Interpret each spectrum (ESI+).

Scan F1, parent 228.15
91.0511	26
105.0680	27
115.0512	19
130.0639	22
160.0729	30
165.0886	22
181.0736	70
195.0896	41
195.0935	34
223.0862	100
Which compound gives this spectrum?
Unassigned. Eluted at 14.2 min.

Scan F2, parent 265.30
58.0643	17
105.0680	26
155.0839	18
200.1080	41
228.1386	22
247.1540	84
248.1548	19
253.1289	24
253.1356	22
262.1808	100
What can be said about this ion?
Unassigned. Eluted at 14.2 min.

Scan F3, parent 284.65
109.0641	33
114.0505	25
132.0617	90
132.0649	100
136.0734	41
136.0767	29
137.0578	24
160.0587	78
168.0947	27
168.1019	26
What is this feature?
Unassigned. Eluted at 14.2 min.

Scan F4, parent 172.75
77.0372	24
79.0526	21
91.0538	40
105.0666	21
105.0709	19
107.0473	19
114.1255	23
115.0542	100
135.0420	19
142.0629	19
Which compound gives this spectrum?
Unknown. Eluted at 14.2 min.

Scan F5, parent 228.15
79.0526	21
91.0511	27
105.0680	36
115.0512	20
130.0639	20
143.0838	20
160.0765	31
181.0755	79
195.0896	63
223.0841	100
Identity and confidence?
Not annotated. Eluted at 14.2 min.

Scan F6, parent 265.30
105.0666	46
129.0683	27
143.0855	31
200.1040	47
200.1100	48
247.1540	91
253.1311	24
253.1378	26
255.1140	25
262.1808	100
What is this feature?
No annotation. Eluted at 14.2 min.

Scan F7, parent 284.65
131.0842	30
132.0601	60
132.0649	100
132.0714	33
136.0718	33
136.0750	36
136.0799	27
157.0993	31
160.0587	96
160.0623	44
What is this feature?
No annotation. Eluted at 14.2 min.

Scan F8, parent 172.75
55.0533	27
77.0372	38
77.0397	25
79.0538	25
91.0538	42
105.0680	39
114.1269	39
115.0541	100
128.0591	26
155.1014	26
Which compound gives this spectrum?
No confident match or formula. Eluted at 14.2 min.

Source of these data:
Study organism: Water
This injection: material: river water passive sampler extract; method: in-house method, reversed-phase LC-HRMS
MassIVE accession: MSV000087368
